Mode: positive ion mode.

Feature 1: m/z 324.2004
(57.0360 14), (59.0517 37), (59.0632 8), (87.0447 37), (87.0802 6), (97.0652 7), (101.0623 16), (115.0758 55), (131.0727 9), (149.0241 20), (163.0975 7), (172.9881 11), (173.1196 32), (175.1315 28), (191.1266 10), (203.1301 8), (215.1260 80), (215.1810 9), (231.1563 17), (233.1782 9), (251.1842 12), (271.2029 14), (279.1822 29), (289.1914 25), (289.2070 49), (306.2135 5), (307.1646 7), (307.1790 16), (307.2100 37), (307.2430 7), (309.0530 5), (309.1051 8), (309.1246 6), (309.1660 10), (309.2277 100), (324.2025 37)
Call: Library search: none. No formula scored well. Fragments with one fitting formula: 115.0758 C6H11O2+, 97.0652 C6H9O+, 87.0447 C4H7O2+. It comes off at 6.8 min.

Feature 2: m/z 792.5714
(579.5342 100) (C37H71O4+), (607.5654 19) (C39H75O4+), (694.5388 18) (C37H77NO8P+), (792.5752 11) (precursor)
Call: Tentatively the lipid PS 36:0 (C42H82NO10P, [M+H]+). It comes off at 6.9 min.

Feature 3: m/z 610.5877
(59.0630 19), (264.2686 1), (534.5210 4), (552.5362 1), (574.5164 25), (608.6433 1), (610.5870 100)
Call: Likely inorganic or metal-containing ion. It comes off at 7.1 min.

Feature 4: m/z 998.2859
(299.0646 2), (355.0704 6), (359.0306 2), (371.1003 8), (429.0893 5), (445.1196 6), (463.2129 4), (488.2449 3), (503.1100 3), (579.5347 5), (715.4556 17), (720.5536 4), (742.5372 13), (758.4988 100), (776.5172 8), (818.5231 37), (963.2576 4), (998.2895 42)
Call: Likely siloxane background ion. A better scan would help confirm this. It comes off at 7.2 min.

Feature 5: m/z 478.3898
(88.1130 100) (C5H14N+), (413.2666 19), (424.2855 2), (464.3715 4), (464.4861 2), (478.3863 49) (precursor)
Call: Best ion formula, uncertain: C29H52NO4+. A better scan would help confirm this. It comes off at 7.4 min.

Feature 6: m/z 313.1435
(91.0551 27), (149.0230 100) (C8H5O3+), (205.0841 11), (207.0600 3), (273.1666 50), (291.2458 5), (308.1846 6), (308.2090 5), (313.1454 15) (precursor)
Call: Likely Benzyl butyl phthalate, CCCCOC(=O)c1ccccc1C(=O)OCc1ccccc1 or a close isomer (C19H20O4, [M+H]+). A better scan would help confirm this. It comes off at 7.4 min.
Chance of each structure for C19H20O4 [M+H]+: Benzyl butyl phthalate, CCCCOC(=O)c1ccccc1C(=O)OCc1ccccc1 (35%) | 1-O-butyl 2-O-(3-methylphenyl) benzene-1,2-dicarboxylate, CCCCOC(=O)c1ccccc1C(=O)Oc1cccc(C)c1 (6%) | 1-O-butyl 2-O-(2-methylphenyl) benzene-1,2-dicarboxylate, CCCCOC(=O)c1ccccc1C(=O)Oc1ccccc1C (3%) | something else (56%)

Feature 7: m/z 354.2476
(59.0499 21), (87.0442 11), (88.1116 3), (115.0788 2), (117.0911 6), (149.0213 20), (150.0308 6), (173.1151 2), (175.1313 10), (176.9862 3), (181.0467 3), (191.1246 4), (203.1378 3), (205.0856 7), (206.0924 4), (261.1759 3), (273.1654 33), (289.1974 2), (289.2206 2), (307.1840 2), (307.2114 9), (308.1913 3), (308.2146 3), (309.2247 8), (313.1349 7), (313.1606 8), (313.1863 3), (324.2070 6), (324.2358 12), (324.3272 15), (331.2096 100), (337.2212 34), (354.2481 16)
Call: Best ion formula, uncertain: C16H36NO7+. A better scan would help confirm this. Some main peaks are unassigned, so the spectrum may be mixed. It comes off at 7.4 min.

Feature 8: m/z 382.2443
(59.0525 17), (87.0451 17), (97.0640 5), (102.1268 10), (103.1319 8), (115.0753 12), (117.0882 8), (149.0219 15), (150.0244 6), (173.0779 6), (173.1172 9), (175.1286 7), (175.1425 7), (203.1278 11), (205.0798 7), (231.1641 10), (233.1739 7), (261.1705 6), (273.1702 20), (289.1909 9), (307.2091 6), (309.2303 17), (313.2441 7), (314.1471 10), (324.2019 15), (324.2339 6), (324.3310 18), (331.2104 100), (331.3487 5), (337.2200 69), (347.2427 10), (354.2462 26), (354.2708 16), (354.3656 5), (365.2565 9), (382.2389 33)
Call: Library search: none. Ranked ion formulas (unconfirmed): C17H36NO8+ (score 0.20, explains 47%). Fragments with one fitting formula: 173.1172 C9H17O3+, 115.0753 C6H11O2+, 102.1268 C6H16N+. It comes off at 7.4 min.

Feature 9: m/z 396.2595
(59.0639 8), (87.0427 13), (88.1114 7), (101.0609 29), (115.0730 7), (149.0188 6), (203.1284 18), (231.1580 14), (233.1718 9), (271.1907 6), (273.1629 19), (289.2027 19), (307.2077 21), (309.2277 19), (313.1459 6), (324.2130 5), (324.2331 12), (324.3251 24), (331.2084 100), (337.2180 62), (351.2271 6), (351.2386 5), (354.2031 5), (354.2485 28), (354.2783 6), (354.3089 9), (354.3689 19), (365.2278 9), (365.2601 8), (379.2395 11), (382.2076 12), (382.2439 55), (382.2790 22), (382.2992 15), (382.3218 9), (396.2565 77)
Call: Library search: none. No formula scored well. Precursor loses C2H2O to 354.2485. Fragments with one fitting formula: 88.1114 C5H14N+. It comes off at 7.4 min.

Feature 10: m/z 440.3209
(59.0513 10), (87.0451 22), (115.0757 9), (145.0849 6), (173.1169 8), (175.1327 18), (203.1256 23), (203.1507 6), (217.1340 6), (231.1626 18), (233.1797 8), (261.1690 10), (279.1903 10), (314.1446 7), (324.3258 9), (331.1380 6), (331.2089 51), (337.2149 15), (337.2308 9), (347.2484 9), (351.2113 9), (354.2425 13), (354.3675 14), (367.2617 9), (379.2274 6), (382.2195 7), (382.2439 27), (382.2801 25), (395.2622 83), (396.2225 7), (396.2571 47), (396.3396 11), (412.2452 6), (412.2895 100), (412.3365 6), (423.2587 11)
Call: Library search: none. No formula scored well. Precursor loses C2H4 to 412.2895, C2H7N to 395.2622. Fragments with one fitting formula: 115.0757 C6H11O2+. It comes off at 7.4 min.

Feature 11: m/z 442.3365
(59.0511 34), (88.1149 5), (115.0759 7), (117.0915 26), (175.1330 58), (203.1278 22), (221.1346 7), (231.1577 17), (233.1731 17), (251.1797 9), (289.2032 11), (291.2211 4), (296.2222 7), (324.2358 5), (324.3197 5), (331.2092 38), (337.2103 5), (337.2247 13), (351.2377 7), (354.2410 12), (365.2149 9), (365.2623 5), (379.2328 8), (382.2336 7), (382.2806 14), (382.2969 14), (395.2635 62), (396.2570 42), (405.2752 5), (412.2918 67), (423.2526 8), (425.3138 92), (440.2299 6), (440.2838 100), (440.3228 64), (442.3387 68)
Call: Best ion formula, uncertain: C21H48NO8+. It comes off at 7.4 min.

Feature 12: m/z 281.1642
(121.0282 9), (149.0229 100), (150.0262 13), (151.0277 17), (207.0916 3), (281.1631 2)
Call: Best ion formula, uncertain: C16H23O4+. What was isolated is the M+2 isotope of that ion. It comes off at 7.4 min.

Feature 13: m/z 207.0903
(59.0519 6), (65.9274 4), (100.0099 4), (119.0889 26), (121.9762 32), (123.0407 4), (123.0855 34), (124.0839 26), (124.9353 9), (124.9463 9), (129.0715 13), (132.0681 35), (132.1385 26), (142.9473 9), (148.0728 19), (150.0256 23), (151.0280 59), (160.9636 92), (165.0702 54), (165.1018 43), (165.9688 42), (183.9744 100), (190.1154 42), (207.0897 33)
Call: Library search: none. No formula scored well. Precursor loses C4H8 to 151.0280. It comes off at 7.5 min.

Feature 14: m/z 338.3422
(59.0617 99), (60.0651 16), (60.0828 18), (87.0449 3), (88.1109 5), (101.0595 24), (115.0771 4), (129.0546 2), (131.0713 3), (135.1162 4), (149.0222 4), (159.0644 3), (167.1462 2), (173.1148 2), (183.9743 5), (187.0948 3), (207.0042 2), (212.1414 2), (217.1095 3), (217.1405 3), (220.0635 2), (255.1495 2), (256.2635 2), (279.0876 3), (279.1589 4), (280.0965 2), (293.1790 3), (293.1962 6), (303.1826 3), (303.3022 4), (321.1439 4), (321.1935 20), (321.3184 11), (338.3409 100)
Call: Best ion formula, uncertain: C22H44NO+. Possibly formed in the source. It comes off at 7.5 min.

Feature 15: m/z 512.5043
(101.0594 1) (C5H9O2+), (133.0881 1), (159.0650 1), (175.1325 1), (177.1106 1), (187.0947 1), (203.1247 1), (217.1419 1), (228.2291 2), (256.2621 14) (C16H34NO+), (274.2750 1) (C16H36NO2+), (279.0897 1), (283.2622 14) (C18H35O2+), (293.1902 1), (303.1769 1), (303.3037 1), (311.2938 2) (C20H39O2+), (321.1912 3), (321.3131 2), (327.2008 4), (338.1792 1), (338.2182 15), (338.2860 1), (338.3405 15) (C22H44NO+), (467.3235 1), (495.2478 1), (495.3868 1), (495.4702 1), (510.8763 1), (512.5012 100) (precursor)
Call: Best ion formula, uncertain: C32H66NO3+. It comes off at 7.5 min.

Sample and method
Species: Mus musculus
Material: lipid standards
Run type: standard
Method: QTOF positive mode
Data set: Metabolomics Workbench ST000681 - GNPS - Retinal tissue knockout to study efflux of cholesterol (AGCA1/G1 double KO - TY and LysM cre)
Tags: Metabolomics Workbench, ST000681, MS analysis
